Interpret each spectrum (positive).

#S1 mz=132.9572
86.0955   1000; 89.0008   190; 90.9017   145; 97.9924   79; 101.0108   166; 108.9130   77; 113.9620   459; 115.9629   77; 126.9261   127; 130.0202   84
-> Likely iron adduct ion: FeC2H5O3+. A better scan would help confirm this. Estimated probability 0.95. Retention 819 s.

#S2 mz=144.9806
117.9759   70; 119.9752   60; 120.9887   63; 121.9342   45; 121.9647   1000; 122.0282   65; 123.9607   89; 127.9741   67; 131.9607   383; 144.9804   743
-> Likely inorganic or metal-containing ion. Estimated probability 0.80. Retention 762 s.

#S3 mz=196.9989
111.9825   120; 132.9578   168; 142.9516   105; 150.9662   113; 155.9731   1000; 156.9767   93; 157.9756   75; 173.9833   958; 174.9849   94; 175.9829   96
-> Likely inorganic or metal-containing ion. Estimated probability 0.80. Retention 808 s.

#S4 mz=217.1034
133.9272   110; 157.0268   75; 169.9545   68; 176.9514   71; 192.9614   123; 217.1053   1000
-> Likely inorganic or metal-containing ion. A better scan would help confirm this. Estimated probability 0.57. Retention 734 s.

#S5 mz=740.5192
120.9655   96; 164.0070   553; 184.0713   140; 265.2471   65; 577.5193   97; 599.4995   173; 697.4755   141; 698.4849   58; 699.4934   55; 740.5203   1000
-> Best ion formula, uncertain: C39H76NNaO8P+. Likely class: Glycerophospholipids. Estimated probability 0.84. Retention 781 s.
Peak formulas, by exact mass: 164.0070 = C2H8NNaO4P+; 265.2471 = C16H34NaO+; 697.4755 = C37H71NaO8P+ (C2H5N lost); 740.5203 = precursor

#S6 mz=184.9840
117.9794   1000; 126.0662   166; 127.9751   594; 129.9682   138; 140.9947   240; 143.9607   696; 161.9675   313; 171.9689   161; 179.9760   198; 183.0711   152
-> Likely inorganic or metal-containing ion. Estimated probability 0.80. Retention 763 s.

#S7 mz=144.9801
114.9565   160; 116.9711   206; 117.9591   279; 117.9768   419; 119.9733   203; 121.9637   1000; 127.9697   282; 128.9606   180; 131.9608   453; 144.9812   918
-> Likely inorganic or metal-containing ion. Estimated probability 0.80. Retention 795 s.

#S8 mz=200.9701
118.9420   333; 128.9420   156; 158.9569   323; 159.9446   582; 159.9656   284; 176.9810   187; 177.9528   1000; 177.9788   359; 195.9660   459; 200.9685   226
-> Likely inorganic or metal-containing ion. Estimated probability 0.80. Retention 804 s.

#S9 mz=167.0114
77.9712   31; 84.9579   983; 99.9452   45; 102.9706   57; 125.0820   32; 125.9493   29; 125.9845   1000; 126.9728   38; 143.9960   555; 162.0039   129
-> Likely inorganic or metal-containing ion. Estimated probability 0.80. Retention 804 s.

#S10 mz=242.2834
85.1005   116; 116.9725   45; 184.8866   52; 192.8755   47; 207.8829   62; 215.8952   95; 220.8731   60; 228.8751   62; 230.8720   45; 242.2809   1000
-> Composition C16H36N+; not identified further. Retention 787 s.

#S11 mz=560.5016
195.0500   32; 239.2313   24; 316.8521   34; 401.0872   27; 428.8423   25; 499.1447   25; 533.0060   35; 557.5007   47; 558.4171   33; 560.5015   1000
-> Composition C34H67NNaO3+; not identified further. This ion alone may not settle the call. Retention 786 s.

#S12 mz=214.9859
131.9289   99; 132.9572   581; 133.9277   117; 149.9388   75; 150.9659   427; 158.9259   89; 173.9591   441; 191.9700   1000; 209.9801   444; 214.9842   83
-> Likely inorganic or metal-containing ion. Estimated probability 0.80. Retention 806 s.

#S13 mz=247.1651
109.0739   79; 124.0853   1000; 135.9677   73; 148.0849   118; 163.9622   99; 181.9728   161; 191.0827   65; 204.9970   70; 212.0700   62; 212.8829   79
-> Best ion formula, uncertain: C11H23N2O4+. Retention 772 s.

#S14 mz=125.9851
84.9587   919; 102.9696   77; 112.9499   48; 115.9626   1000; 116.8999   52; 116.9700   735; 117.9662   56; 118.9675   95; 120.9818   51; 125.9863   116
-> Likely inorganic or metal-containing ion. Estimated probability 0.80. Retention 801 s.

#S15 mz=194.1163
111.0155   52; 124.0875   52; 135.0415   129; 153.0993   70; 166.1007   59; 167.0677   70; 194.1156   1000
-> Best ion formula, uncertain: C11H16NO2+. A better scan would help confirm this. Retention 728 s.

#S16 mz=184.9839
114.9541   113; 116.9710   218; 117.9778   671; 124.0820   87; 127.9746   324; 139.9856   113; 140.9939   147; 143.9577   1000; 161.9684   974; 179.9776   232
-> Likely inorganic or metal-containing ion. Estimated probability 0.80. Retention 799 s.

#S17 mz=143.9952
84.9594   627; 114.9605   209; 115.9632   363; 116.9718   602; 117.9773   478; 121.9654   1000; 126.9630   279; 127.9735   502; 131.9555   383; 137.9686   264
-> Likely inorganic or metal-containing ion. A better scan would help confirm this. Estimated probability 0.78. Retention 803 s.

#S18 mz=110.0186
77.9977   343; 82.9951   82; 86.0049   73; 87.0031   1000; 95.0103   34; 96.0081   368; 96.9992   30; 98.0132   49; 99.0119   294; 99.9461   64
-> Likely magnesium adduct ion: MgC2H7O2Na+. Estimated probability 0.81. Retention 812 s.

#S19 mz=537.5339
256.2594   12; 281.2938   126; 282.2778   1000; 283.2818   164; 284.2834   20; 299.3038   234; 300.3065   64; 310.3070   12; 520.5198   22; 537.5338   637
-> Tentatively N-[2-(hexadecanoylamino)ethyl]hexadecanamide, CCCCCCCCCCCCCCCC(=O)NCCNC(=O)CCCCCCCCCCCCCCC or a related isomer (C34H68N2O2, [M+H]+). Likely class: Fatty Acyls. Estimated probability 0.68. Retention 753 s.
Peak formulas, by exact mass: 281.2938 = C18H37N2+; 282.2778 = C18H36NO+; 299.3038 = C18H39N2O+; 537.5338 = precursor
Structure candidates for C34H68N2O2 [M+H]+, most likely first: 68% N-[2-(hexadecanoylamino)ethyl]hexadecanamide, CCCCCCCCCCCCCCCC(=O)NCCNC(=O)CCCCCCCCCCCCCCC; 32% other

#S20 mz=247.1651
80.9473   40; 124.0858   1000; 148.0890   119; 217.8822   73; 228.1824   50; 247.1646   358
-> Best ion formula, uncertain: C12H19N6+. A better scan would help confirm this. Estimated probability 0.87. Retention 730 s.
Peak formulas, by exact mass: 124.0858 = C6H10N3+; 247.1646 = precursor

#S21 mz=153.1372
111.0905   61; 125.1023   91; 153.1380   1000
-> Best ion formula, uncertain: C9H17N2+. A better scan would help confirm this. Retention 766 s.

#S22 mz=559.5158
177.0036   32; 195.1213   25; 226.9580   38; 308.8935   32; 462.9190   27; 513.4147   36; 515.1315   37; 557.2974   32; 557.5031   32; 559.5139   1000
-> Best ion formula, uncertain: C34H68N2NaO2+. This ion alone may not settle the call. Retention 783 s.

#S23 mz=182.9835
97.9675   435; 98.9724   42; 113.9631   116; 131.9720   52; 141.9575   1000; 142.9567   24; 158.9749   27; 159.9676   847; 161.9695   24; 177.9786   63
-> Likely inorganic or metal-containing ion. Estimated probability 0.80. Retention 812 s.

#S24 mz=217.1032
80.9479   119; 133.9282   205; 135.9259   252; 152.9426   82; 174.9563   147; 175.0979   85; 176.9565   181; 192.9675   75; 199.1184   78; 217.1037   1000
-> Likely inorganic or metal-containing ion. A better scan would help confirm this. Estimated probability 0.72. Retention 772 s.

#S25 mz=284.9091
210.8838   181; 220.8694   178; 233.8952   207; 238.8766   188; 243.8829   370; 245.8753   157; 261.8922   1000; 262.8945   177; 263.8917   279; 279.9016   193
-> Likely inorganic or metal-containing ion. A better scan would help confirm this. Estimated probability 0.70. Retention 795 s.

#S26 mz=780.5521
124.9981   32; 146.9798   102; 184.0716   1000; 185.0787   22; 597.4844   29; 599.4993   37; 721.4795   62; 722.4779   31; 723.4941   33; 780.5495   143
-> Best ion formula, uncertain: C42H80NNaO8P+. Likely class: Glycerophospholipids. Estimated probability 0.62. Retention 759 s.
Peak formulas, by exact mass: 146.9798 = C2H5NaO4P+; 780.5495 = precursor

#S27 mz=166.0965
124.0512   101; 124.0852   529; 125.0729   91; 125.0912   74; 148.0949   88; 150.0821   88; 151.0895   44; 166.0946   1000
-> Losses from the precursor: C2H2O to 124.0852. Retention 737 s.

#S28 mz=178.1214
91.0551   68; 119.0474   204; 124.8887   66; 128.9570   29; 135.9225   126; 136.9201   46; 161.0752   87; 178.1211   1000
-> Best ion formula, uncertain: C11H16NO+. Retention 771 s.

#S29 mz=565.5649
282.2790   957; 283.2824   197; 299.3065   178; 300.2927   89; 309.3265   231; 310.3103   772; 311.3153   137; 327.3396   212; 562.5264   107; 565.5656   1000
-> Tentatively N-[2-(hexadecanoylamino)ethyl]octadecanamide, CCCCCCCCCCCCCCCCCC(=O)NCCNC(=O)CCCCCCCCCCCCCCC or a related isomer (C36H72N2O2, [M+H]+). A better scan would help confirm this. Estimated probability 0.69. Retention 751 s.
Peak formulas, by exact mass: 282.2790 = C18H36NO+; 309.3265 = C20H41N2+; 310.3103 = C20H40NO+; 565.5656 = precursor
Structure candidates for C36H72N2O2 [M+H]+, most likely first: 69% N-[2-(hexadecanoylamino)ethyl]octadecanamide, CCCCCCCCCCCCCCCCCC(=O)NCCNC(=O)CCCCCCCCCCCCCCC; 31% other

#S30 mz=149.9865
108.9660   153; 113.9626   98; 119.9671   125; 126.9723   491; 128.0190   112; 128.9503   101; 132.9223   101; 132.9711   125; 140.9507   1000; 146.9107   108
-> Likely inorganic or metal-containing ion. A better scan would help confirm this. Estimated probability 0.75. Retention 821 s.

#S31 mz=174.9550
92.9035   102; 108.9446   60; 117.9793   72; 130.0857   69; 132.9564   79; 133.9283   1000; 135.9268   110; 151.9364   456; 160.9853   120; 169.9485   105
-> Likely inorganic or metal-containing ion. A better scan would help confirm this. Estimated probability 0.66. Retention 801 s.

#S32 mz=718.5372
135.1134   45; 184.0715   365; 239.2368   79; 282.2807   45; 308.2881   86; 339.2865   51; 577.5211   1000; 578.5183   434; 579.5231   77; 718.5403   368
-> Composition C39H77NO8P+; not identified further. Retention 777 s.

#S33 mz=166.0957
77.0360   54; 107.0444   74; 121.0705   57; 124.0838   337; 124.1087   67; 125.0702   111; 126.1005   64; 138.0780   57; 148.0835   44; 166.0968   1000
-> Losses from the precursor: H2O to 148.0835, C2H2O to 124.0838. Retention 770 s.

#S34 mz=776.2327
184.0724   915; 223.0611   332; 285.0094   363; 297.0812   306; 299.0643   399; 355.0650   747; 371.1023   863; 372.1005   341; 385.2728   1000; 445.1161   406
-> Likely siloxane background ion. A better scan would help confirm this. Estimated probability 0.93. Retention 784 s.

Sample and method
Species: Mus musculus
Acquired on: maXis
Health: autism spectrum disorder model
Dataset: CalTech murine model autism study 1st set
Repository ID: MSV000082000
